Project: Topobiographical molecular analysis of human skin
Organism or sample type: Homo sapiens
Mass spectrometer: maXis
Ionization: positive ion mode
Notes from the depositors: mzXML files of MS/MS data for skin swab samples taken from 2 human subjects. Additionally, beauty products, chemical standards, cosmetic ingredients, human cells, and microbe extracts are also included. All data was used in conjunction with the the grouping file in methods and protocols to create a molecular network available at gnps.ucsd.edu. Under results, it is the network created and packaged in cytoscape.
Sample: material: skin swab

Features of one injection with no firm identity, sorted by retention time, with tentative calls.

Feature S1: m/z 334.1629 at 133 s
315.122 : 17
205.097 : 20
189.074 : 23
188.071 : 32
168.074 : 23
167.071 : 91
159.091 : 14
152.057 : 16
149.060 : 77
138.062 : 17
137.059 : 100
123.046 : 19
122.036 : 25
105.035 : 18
Probably not a sample metabolite as such: calcium adduct ion, CaC12H31O6Na+. Confidence 0.51.

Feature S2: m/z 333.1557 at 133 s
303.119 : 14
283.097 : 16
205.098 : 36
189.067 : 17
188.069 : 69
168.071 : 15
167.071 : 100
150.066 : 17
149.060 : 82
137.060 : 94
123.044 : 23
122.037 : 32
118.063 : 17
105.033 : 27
Tentative composition C15H25O8+. A better scan would help confirm this. Confidence 0.74.
Annotated peaks: m/z 167.071 C9H11O3+; m/z 149.060 C9H9O2+; m/z 137.060 C8H9O2+; m/z 123.044 C7H7O2+; m/z 105.033 C7H5O+

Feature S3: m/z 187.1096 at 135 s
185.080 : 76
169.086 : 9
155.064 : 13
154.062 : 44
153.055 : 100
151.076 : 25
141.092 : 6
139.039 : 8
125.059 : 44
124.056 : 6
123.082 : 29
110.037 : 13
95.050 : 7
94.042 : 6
Tentative composition C13H15O+. Possibly formed in the source. Some main peaks are unassigned, so the spectrum may be mixed.

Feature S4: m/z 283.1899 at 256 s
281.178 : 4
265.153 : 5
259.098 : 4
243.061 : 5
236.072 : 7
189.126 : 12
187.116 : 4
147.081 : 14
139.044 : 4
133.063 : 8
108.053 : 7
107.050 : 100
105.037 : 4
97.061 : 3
Tentative composition C16H27O4+. Confidence 0.58.
Annotated peaks: m/z 189.126 C13H17O+ loss of C3H10O3; m/z 147.081 C10H11O+; m/z 133.063 C9H9O+; m/z 107.050 C7H7O+

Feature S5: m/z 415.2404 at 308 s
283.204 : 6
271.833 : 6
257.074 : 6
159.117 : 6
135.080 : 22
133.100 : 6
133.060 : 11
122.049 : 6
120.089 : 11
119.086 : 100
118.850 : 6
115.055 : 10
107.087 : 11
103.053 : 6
Tentative composition C27H31N2O2+. Confidence 0.75.
Annotated peaks: m/z 283.204 C20H27O+; m/z 159.117 C12H15+; m/z 135.080 C9H11O+; m/z 133.100 C10H13+; m/z 119.086 C9H11+; m/z 115.055 C9H7+; m/z 107.087 C8H11+; m/z 103.053 C8H7+

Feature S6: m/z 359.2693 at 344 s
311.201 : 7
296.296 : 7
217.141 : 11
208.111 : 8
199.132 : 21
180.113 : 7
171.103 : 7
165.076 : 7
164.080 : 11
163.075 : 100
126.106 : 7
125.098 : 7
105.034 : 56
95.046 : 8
Tentative composition C22H35N2O2+. Confidence 0.69.
Annotated peaks: m/z 163.075 C10H11O2+; m/z 105.034 C7H5O+

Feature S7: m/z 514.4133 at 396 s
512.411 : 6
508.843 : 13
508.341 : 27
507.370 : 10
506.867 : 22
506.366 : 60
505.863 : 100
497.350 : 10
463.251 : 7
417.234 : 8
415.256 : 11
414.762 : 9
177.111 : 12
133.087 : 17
Tentative composition C26H58NO8+. The selected precursor is its M+2 isotope peak.

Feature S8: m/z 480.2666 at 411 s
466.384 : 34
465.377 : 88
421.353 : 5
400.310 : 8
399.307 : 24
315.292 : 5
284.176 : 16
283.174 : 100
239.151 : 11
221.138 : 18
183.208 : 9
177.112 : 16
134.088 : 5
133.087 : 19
Tentative composition C21H44NaO8S+. The selected precursor is its M+1 isotope peak. Confidence 0.57.

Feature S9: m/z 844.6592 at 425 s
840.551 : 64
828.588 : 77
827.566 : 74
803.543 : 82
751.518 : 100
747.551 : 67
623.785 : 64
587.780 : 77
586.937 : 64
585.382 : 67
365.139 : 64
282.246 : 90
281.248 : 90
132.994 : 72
Composition C46H90N3O10+; not identified further. Another ion of the same compound would help confirm this.

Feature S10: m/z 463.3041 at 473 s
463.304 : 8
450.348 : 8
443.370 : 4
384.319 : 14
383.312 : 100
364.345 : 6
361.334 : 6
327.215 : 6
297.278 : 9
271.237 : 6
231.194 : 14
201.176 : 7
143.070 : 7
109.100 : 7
Composition C27H43O6+; not identified further. A better scan would help confirm this.

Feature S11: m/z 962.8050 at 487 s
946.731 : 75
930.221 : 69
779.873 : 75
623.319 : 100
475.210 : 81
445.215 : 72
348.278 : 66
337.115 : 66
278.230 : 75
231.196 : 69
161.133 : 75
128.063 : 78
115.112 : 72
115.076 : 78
Tentative composition C62H108NO6+. A better scan would help confirm this.

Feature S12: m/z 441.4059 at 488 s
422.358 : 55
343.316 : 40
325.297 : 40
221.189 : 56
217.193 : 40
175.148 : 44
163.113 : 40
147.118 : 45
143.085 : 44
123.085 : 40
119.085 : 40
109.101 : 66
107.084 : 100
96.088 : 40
Tentative composition C31H53O+. A better scan would help confirm this.

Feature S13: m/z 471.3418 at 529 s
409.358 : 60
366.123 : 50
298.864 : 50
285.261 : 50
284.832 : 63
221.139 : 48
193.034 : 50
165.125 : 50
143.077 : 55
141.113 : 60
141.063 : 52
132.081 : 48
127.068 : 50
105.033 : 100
Tentative composition C28H48NaO4+. Another ion of the same compound would help confirm this.

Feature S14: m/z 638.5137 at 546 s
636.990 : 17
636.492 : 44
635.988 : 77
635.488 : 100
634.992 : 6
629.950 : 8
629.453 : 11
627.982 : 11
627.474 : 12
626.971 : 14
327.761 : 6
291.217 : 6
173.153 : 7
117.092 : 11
Tentative composition C34H72NO9+. A better scan would help confirm this. Some main peaks are unassigned, so the spectrum may be mixed.

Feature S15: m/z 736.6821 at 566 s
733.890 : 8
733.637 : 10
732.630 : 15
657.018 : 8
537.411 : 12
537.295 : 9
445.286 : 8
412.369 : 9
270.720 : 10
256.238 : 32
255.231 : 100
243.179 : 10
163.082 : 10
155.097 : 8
Tentative composition C46H90NO5+. Confidence 0.58.
Annotated peaks: m/z 255.231 C16H31O2+
